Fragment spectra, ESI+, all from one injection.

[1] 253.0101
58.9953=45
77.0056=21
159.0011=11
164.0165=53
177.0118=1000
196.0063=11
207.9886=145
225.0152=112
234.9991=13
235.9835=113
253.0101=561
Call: Tentatively Oc1ccc2nc(C3=NC(O)CS3)sc2c1 (C10H8N2O2S2, [M+H]+). Class: Benzothiazoles. Estimated probability 0.63. Elutes at 145 s.
Ranked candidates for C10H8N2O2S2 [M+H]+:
- Oc1ccc2nc(C3=NC(O)CS3)sc2c1, p=63%
- Oc1cccc2sc(C3=NC(O)CS3)nc12 (in silico), p=3%
- none of these, p=34%
Peak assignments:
- 253.0101 C10H9N2O2S2+ (precursor)
- 235.9835 C10H6NO2S2+ loss of NH3
- 225.0152 C9H9N2OS2+ loss of CO
- 207.9886 C9H6NOS2+ loss of CH3NO
- 177.0118 C8H5N2OS+ loss of C2H4OS
- 164.0165 C8H6NOS+ loss of C2H3NOS
- 58.9953 C2H3S+

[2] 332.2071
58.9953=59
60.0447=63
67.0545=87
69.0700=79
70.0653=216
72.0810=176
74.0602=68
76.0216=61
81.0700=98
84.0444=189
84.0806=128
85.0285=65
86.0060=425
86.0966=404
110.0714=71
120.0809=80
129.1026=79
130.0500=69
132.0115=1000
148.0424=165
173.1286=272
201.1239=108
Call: Tentative composition C16H30NO6+. A better scan would help confirm this. Some main peaks are unassigned, so the spectrum may be mixed. Elutes at 143 s.

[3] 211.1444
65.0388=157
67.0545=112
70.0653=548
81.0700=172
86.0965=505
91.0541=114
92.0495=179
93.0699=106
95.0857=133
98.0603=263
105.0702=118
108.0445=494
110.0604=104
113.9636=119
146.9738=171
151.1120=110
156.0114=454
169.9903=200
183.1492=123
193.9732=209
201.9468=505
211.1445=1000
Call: C11H19N2O2+; most likely C11H18N2O2 as [M+H]+. No structure assigned. A better scan would help confirm this. Estimated probability 0.89. Elutes at 144 s.
Ranked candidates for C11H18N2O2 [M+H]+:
- Cyclo(proline-leucine), CC(C)CC1NC(=O)C2CCCN2C1=O, p=43%
- none of these, p=57%
Peak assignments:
- 211.1445 C11H19N2O2+ (precursor)
- 183.1492 C10H19N2O+ loss of CO
- 151.1120 C10H15O+ loss of CH4N2O
- 110.0604 C6H8NO+
- 108.0445 C6H6NO+
- 105.0702 C8H9+
- 98.0603 C5H8NO+
- 95.0857 C7H11+
- 93.0699 C7H9+
- 92.0495 C6H6N+
- 91.0541 C7H7+
- 86.0965 C5H12N+
- 81.0700 C6H9+
- 70.0653 C4H8N+
- 67.0545 C5H7+
- 65.0388 C5H5+

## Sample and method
Species: Mus musculus
Mass spectrometer: Q Exactive
Study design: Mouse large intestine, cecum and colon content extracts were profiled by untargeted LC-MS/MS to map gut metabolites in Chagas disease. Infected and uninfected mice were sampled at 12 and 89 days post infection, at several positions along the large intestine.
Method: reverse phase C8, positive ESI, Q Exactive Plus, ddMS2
Material: large intestine tissue
Setting: 2.5 cm from anus
Treatment: uninfected control
Time: 12 days post infection
Health: healthy
Study: Mice GIMap Large-Intestine Positive
Repository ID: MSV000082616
